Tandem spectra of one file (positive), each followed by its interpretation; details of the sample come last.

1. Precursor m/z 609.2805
578.3629 7%; 577.2474 24%; 449.2024 19%; 448.2395 93%;
436.1178 13%; 434.2250 3%; 398.2256 21%; 397.1830 100%;
395.1889 8%; 368.1677 11%; 366.1942 5%; 365.2200 12%;
236.1496 9% <C10H22NO5+>; 195.0937 17%
Call: [M+H]+ of C33H40N2O9; best candidate, uncertain: Reserpine, COC(=O)C1C2CC3c4[nH]c5cc(OC)ccc5c4CCN3CC2CC(OC(=O)c2cc(OC)c(OC)c(OC)c2)C1OC. A better scan would help confirm this. It comes off at 562 s. Collision energy 35.
Chance of each structure for C33H40N2O9 [M+H]+: Reserpine, COC(=O)C1C2CC3c4[nH]c5cc(OC)ccc5c4CCN3CC2CC(OC(=O)c2cc(OC)c(OC)c(OC)c2)C1OC (0.66) | Methoserpidine, COC(=O)C1C2CC3c4[nH]c5ccc(OC)cc5c4CCN3CC2CC(OC(=O)c2cc(OC)c(OC)c(OC)c2)C1OC (0.15) | other (0.19)

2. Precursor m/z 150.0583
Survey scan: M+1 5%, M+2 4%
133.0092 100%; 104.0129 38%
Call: Best ion formula, uncertain: C5H12NO2S+. A better scan would help confirm this. Much of the strong signal is not assigned to this ion. It comes off at 563 s. Collision energy 35.

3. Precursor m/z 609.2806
592.3148 3%; 578.3038 7%; 577.2358 20%; 449.2000 18%;
448.2123 84% <C27H30NO5+>; 436.0947 13%; 398.2115 21% <C27H28NO2+>; 397.1706 100%;
395.2490 9% <C28H31N2+>; 368.1680 9%; 366.2505 3%; 365.1530 12%;
236.2243 8%; 195.0753 17% <C9H11N2O3+>
Call: [M+H]+ of C33H40N2O9; best candidate, uncertain: Reserpine, COC(=O)C1C2CC3c4[nH]c5cc(OC)ccc5c4CCN3CC2CC(OC(=O)c2cc(OC)c(OC)c(OC)c2)C1OC. A better scan would help confirm this. It comes off at 564 s. Collision energy 35.
Chance of each structure for C33H40N2O9 [M+H]+: Reserpine, COC(=O)C1C2CC3c4[nH]c5cc(OC)ccc5c4CCN3CC2CC(OC(=O)c2cc(OC)c(OC)c(OC)c2)C1OC (0.66) | Methoserpidine, COC(=O)C1C2CC3c4[nH]c5ccc(OC)cc5c4CCN3CC2CC(OC(=O)c2cc(OC)c(OC)c(OC)c2)C1OC (0.15) | other (0.19)

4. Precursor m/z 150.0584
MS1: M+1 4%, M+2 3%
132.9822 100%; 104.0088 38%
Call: Best ion formula, uncertain: C5H12NO2S+. Much of the strong signal is not assigned to this ion. It comes off at 564 s. Collision energy 35.

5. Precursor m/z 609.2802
577.2726 23%; 448.2370 94%; 436.1767 13% <C25H26NO6+>; 397.2440 100%;
368.2894 11%; 365.2574 14% <C24H33N2O+>; 236.2062 8%; 195.1019 16% <C11H15O3+>
Call: Composition C33H41N2O9+; not identified further. A better scan would help confirm this. It comes off at 566 s. Collision energy 35.

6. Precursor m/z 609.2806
592.2432 3%; 578.2427 7% <C32H36NO9+ (loss of CH5N)>; 577.3013 22%; 449.2332 20% <C28H33O5+>;
448.2196 88%; 436.1297 12%; 398.2587 24%; 397.2103 100% <C23H29N2O4+>;
395.2447 10%; 368.2671 10%; 366.2411 4%; 365.2628 12%;
236.1745 8%; 195.1229 17% <C8H19O5+>
Call: [M+H]+ of C33H40N2O9; best candidate, uncertain: Reserpine, COC(=O)C1C2CC3c4[nH]c5cc(OC)ccc5c4CCN3CC2CC(OC(=O)c2cc(OC)c(OC)c(OC)c2)C1OC. Likely class: Corynanthean-type alkaloids. It comes off at 568 s. Collision energy 35.
Chance of each structure for C33H40N2O9 [M+H]+: Reserpine, COC(=O)C1C2CC3c4[nH]c5cc(OC)ccc5c4CCN3CC2CC(OC(=O)c2cc(OC)c(OC)c(OC)c2)C1OC (0.56) | Methoserpidine, COC(=O)C1C2CC3c4[nH]c5ccc(OC)cc5c4CCN3CC2CC(OC(=O)c2cc(OC)c(OC)c(OC)c2)C1OC (0.07) | other (0.37)

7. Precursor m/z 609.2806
592.3519 3%; 578.2915 8%; 577.2896 24%; 449.2213 20%;
448.2253 92% <C31H30NO2+>; 436.2122 12% <C26H30NO5+>; 434.2351 4%; 398.2252 22%;
397.2240 100%; 395.2706 10%; 368.2356 10% <C27H30N+>; 366.3303 4%;
365.1810 14% <C16H29O9+>; 236.2149 9%; 195.1407 18%
Call: [M+H]+ of C33H40N2O9; best candidate, uncertain: Reserpine, COC(=O)C1C2CC3c4[nH]c5cc(OC)ccc5c4CCN3CC2CC(OC(=O)c2cc(OC)c(OC)c(OC)c2)C1OC. A better scan would help confirm this. It comes off at 571 s. Collision energy 35.
Chance of each structure for C33H40N2O9 [M+H]+: Reserpine, COC(=O)C1C2CC3c4[nH]c5cc(OC)ccc5c4CCN3CC2CC(OC(=O)c2cc(OC)c(OC)c(OC)c2)C1OC (0.66) | Methoserpidine, COC(=O)C1C2CC3c4[nH]c5ccc(OC)cc5c4CCN3CC2CC(OC(=O)c2cc(OC)c(OC)c(OC)c2)C1OC (0.15) | other (0.19)

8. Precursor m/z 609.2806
578.3218 9%; 577.2645 21%; 449.2169 21% <C24H33O8+>; 448.1508 93%;
436.1857 12%; 398.2752 23%; 397.2296 100%; 395.2754 9%;
368.2018 10% <C26H26NO+>; 366.3251 5%; 365.2625 14%; 236.2375 9% <C16H30N+>;
195.0601 15% <C5H11N2O6+>; 174.1587 4%
Call: [M+H]+ of C33H40N2O9; best candidate, uncertain: Reserpine, COC(=O)C1C2CC3c4[nH]c5cc(OC)ccc5c4CCN3CC2CC(OC(=O)c2cc(OC)c(OC)c(OC)c2)C1OC. A better scan would help confirm this. It comes off at 573 s. Collision energy 35.
Chance of each structure for C33H40N2O9 [M+H]+: Reserpine, COC(=O)C1C2CC3c4[nH]c5cc(OC)ccc5c4CCN3CC2CC(OC(=O)c2cc(OC)c(OC)c(OC)c2)C1OC (0.66) | Methoserpidine, COC(=O)C1C2CC3c4[nH]c5ccc(OC)cc5c4CCN3CC2CC(OC(=O)c2cc(OC)c(OC)c(OC)c2)C1OC (0.15) | other (0.19)

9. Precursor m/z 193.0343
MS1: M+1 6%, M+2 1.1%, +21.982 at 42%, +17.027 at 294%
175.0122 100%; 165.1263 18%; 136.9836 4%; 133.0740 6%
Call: Best ion formula, uncertain: C6H9O7+. Much of the strong signal is not assigned to this ion. It comes off at 575 s. Collision energy 35.

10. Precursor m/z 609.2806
578.3292 7%; 577.2985 24%; 449.2079 21%; 448.2245 90%;
436.1110 13%; 434.2802 3%; 398.2662 23%; 397.1699 100%;
395.2684 9% <C25H35N2O2+>; 368.1799 10%; 366.3152 5%; 365.2359 12%;
236.1592 9%; 195.0792 16% <C14H11O+>
Call: [M+H]+ of C33H40N2O9; best candidate, uncertain: Reserpine, COC(=O)C1C2CC3c4[nH]c5cc(OC)ccc5c4CCN3CC2CC(OC(=O)c2cc(OC)c(OC)c(OC)c2)C1OC. A better scan would help confirm this. It comes off at 576 s. Collision energy 35.
Chance of each structure for C33H40N2O9 [M+H]+: Reserpine, COC(=O)C1C2CC3c4[nH]c5cc(OC)ccc5c4CCN3CC2CC(OC(=O)c2cc(OC)c(OC)c(OC)c2)C1OC (0.51) | Methoserpidine, COC(=O)C1C2CC3c4[nH]c5ccc(OC)cc5c4CCN3CC2CC(OC(=O)c2cc(OC)c(OC)c(OC)c2)C1OC (0.18) | COc1ccc2c3c([nH]c2c1)C1CC2C(CC(OC(=O)c4cc(OC)c(OC)c(OC)c4)C(OC)C2OC(C)=O)CN1CC3 (0.03) | other (0.28)

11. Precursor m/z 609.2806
577.2663 25%; 448.2081 94%; 436.1634 12%; 397.2650 100% <C28H33N2+>;
368.2319 11%; 365.2173 12% <C17H33O8+>; 236.1950 7%; 195.1047 15%
Call: [M+H]+ of C33H40N2O9; best candidate, uncertain: Reserpine, COC(=O)C1C2CC3c4[nH]c5cc(OC)ccc5c4CCN3CC2CC(OC(=O)c2cc(OC)c(OC)c(OC)c2)C1OC. A better scan would help confirm this. It comes off at 578 s. Collision energy 35.
Chance of each structure for C33H40N2O9 [M+H]+: Reserpine, COC(=O)C1C2CC3c4[nH]c5cc(OC)ccc5c4CCN3CC2CC(OC(=O)c2cc(OC)c(OC)c(OC)c2)C1OC (0.52) | Methoserpidine, COC(=O)C1C2CC3c4[nH]c5ccc(OC)cc5c4CCN3CC2CC(OC(=O)c2cc(OC)c(OC)c(OC)c2)C1OC (0.18) | COc1ccc2c3c([nH]c2c1)C1CC2C(CC(OC(=O)c4cc(OC)c(OC)c(OC)c4)C(OC)C2OC(C)=O)CN1CC3 (0.03) | other (0.27)

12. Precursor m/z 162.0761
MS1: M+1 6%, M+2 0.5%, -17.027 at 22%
143.8940 8%; 120.0412 7%; 117.1213 4%; 116.0340 100% <C4H6NO3+ (loss of C2H6O)>;
102.0331 6%
Call: Best ion formula, uncertain: C6H12NO4+. A better scan would help confirm this. It comes off at 583 s. Collision energy 35.

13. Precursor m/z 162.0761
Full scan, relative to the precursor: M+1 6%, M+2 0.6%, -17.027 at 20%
143.9173 8%; 120.0194 6%; 116.0328 100% <C4H6NO3+ (loss of C2H6O)>; 102.1138 6%
Call: Best ion formula, uncertain: C6H12NO4+. A better scan would help confirm this. It comes off at 585 s. Collision energy 35.

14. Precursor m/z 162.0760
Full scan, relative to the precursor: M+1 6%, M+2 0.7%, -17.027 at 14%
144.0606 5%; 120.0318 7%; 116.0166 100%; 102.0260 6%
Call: Best ion formula, uncertain: C6H12NO4+. A better scan would help confirm this. Much of the strong signal is not assigned to this ion. It comes off at 587 s. Collision energy 35.

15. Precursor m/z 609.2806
591.2304 3%; 577.2442 27%; 448.2301 92%; 436.1746 12% <C25H26NO6+>;
434.1758 3%; 397.2133 100%; 368.1469 12%; 365.2155 14% <C17H33O8+>;
236.2323 7%; 195.0461 18%
Call: Likely Reserpine, COC(=O)C1C2CC3c4[nH]c5cc(OC)ccc5c4CCN3CC2CC(OC(=O)c2cc(OC)c(OC)c(OC)c2)C1OC or a close isomer (C33H40N2O9, [M+H]+). Likely class: Corynanthean-type alkaloids. It comes off at 587 s. Collision energy 35.
Chance of each structure for C33H40N2O9 [M+H]+: Reserpine, COC(=O)C1C2CC3c4[nH]c5cc(OC)ccc5c4CCN3CC2CC(OC(=O)c2cc(OC)c(OC)c(OC)c2)C1OC (0.32) | Methoserpidine, COC(=O)C1C2CC3c4[nH]c5ccc(OC)cc5c4CCN3CC2CC(OC(=O)c2cc(OC)c(OC)c(OC)c2)C1OC (0.13) | other (0.55)

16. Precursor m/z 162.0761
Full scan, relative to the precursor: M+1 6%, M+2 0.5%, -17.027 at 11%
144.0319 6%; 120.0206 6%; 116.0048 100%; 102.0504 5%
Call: Best ion formula, uncertain: C6H12NO4+. A better scan would help confirm this. Much of the strong signal is not assigned to this ion. It comes off at 588 s. Collision energy 35.

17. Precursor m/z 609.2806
577.2176 23%; 448.2213 81%; 436.1526 13%; 397.1727 100%;
368.1996 10% <C26H26NO+>; 365.1965 13% <C20H29O6+>; 236.1600 8%; 195.0980 15% <C6H15N2O5+>
Call: [M+H]+ of C33H40N2O9; best candidate, uncertain: Reserpine, COC(=O)C1C2CC3c4[nH]c5cc(OC)ccc5c4CCN3CC2CC(OC(=O)c2cc(OC)c(OC)c(OC)c2)C1OC. A better scan would help confirm this. It comes off at 589 s. Collision energy 35.
Chance of each structure for C33H40N2O9 [M+H]+: Reserpine, COC(=O)C1C2CC3c4[nH]c5cc(OC)ccc5c4CCN3CC2CC(OC(=O)c2cc(OC)c(OC)c(OC)c2)C1OC (0.51) | Methoserpidine, COC(=O)C1C2CC3c4[nH]c5ccc(OC)cc5c4CCN3CC2CC(OC(=O)c2cc(OC)c(OC)c(OC)c2)C1OC (0.18) | COc1ccc2c3c([nH]c2c1)C1CC2C(CC(OC(=O)c4cc(OC)c(OC)c(OC)c4)C(OC)C2OC(C)=O)CN1CC3 (0.03) | other (0.28)

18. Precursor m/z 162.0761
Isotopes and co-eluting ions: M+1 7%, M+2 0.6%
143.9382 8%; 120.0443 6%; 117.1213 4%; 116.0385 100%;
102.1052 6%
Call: Best ion formula, uncertain: C6H12NO4+. Much of the strong signal is not assigned to this ion. It comes off at 589 s. Collision energy 35.

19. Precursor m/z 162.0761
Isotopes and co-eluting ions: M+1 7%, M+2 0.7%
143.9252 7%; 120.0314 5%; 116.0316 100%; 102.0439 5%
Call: Best ion formula, uncertain: C6H12NO4+. A better scan would help confirm this. Much of the strong signal is not assigned to this ion. It comes off at 591 s. Collision energy 35.

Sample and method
Source given for the study: Cucurbita maxima
Mass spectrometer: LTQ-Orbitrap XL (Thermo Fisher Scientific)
Run details: tissue: fruit; treatment: raw; organism: Cucurbita maxima; isolate: KDRI2022_SE67_CM0001
Study: LC-MS analysis of boiled squash
Repository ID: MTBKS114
